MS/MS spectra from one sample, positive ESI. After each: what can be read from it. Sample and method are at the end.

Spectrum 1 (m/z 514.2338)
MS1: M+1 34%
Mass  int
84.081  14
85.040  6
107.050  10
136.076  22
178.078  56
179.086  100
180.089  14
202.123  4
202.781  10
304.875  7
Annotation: By mass alone: 136.076 C8H10NO+, 107.050 C7H7O+, 84.081 C5H10N+. Commonly read as 136.076 (tyrosine immonium), though other structures fit. Elutes at 7.4 min. Collision energy 55.

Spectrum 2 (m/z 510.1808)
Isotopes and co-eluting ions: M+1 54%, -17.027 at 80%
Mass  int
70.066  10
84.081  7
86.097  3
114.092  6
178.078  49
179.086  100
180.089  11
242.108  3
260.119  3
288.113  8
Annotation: By mass alone: 114.092 C6H12NO+, 84.081 C5H10N+. Elutes at 7.3 min. Collision energy 55.

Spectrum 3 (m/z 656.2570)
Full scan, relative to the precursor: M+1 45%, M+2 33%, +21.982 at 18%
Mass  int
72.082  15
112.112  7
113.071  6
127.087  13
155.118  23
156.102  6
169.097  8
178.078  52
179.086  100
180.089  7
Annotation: By mass alone: 169.097 C8H13N2O2+, 155.118 C8H15N2O+, 127.087 C6H11N2O+. Elutes at 7.3 min. Collision energy 55.

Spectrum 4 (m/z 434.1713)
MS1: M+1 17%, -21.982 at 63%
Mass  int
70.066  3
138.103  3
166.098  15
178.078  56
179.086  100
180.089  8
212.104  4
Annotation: Fragments: 179.086 C14H11+, 166.098 C8H12N3O+. Ion formula probably C24H24N3O5+. Elutes at 7.4 min. Collision energy 55.

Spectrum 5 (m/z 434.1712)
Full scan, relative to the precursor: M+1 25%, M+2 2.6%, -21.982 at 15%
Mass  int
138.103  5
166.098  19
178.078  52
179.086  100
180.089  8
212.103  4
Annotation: Assigned ions: 179.086 C14H11+, 166.098 C8H12N3O+. Ion formula probably C24H24N3O5+. Elutes at 7.2 min. Collision energy 55.

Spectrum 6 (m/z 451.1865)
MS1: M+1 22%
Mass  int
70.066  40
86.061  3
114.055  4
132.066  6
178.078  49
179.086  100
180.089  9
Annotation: Fragments: 179.086 C14H11+, 132.066 C5H10NO3+, 114.055 C5H8NO2+, 70.066 C4H8N+. Ion formula probably C25H27N2O6+. Likely class: Fluorenes. Elutes at 7.5 min. Collision energy 55.

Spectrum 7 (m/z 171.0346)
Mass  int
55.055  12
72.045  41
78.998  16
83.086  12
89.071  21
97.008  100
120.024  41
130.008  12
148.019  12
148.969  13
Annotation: No annotation. Elutes at 7.2 min. Collision energy 55.

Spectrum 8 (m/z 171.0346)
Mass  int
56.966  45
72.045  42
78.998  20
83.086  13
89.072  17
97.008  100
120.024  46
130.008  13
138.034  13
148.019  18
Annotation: Unknown. Elutes at 7.4 min. Collision energy 55.

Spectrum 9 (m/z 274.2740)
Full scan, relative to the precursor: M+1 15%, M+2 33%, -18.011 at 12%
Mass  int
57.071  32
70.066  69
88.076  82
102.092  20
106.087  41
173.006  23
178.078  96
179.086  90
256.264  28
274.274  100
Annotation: Losses from the precursor: H2O to 256.264. Main product ions: 106.087 C4H12NO2+, 88.076 C4H10NO+, 70.066 C4H8N+. Ion formula C16H36NO2+; adduct and structure open. Likely class: Organonitrogen compounds. Elutes at 7.3 min. Collision energy 55.

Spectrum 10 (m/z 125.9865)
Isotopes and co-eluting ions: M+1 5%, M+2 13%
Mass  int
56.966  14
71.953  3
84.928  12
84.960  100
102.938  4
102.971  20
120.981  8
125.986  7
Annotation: Likely calcium adduct ion: CaC3H4NO2+. Elutes at 7.4 min. Collision energy 55.

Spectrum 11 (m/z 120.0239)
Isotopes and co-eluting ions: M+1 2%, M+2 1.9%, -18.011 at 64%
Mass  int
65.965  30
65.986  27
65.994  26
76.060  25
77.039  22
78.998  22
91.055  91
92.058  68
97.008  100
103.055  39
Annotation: Not annotated. Elutes at 7.4 min. Collision energy 55.

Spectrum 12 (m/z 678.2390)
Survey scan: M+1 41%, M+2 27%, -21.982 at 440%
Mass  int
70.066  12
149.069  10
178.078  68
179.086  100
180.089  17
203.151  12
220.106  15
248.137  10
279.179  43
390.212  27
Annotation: By mass alone: 70.066 C4H8N+. Elutes at 7.3 min. Collision energy 55.

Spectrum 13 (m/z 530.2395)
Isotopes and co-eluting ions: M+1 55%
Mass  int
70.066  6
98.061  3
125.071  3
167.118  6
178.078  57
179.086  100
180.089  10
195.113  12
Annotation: By mass alone: 70.066 C4H8N+. Elutes at 7.3 min. Collision energy 55.

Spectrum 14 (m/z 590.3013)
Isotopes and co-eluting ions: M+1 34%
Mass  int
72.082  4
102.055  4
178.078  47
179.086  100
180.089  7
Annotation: Main product ions: 179.086 C14H11+, 72.082 C4H10N+. Ion formula probably C37H40N3O4+. Elutes at 7.4 min. Collision energy 55.
Chance of each structure for C37H39N3O4 [M+H]+: 9% CN(CCCNC(=O)OCC1c2ccccc2-c2ccccc21)CCCNC(=O)OCC1c2ccccc2-c2ccccc21 (in silico); 5% O=C(NCCCCNCCCNC(=O)OCC1c2ccccc2-c2ccccc21)OCC1c2ccccc2-c2ccccc21 (in silico); 3% NCCCNCCCCN(C(=O)OCC1c2ccccc2-c2ccccc21)C(=O)OCC1c2ccccc2-c2ccccc21; 83% none of these

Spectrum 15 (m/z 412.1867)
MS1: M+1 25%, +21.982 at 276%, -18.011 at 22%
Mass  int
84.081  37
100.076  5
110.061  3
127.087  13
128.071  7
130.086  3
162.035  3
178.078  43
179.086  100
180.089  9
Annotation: Peaks explained: 179.086 C14H11+, 127.087 C6H11N2O+, 84.081 C5H10N+. Tentatively NC(=O)NCCCCC(NC(=O)OCC1c2ccccc2-c2ccccc21)C(=O)O (C22H25N3O5, [M+H]+). Likely class: Fluorenes. Elutes at 7.3 min. Collision energy 55.
Chance of each structure for C22H25N3O5 [M+H]+: 64% NC(=O)NCCCCC(NC(=O)OCC1c2ccccc2-c2ccccc21)C(=O)O; 36% none of these

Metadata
Source: Bacteroides thetaiotaomicron
Acquired on: Thermo Q-Exactive HF
Study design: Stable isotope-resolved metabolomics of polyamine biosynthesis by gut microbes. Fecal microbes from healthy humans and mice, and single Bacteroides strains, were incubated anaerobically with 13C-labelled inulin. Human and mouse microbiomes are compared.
Treatment: 13C-labelled inulin tracer
Strain: ATCC 29148
Material: microbial cells
Time: 24 h
Method: Fmoc-derivatization-LC-HRMS
Project: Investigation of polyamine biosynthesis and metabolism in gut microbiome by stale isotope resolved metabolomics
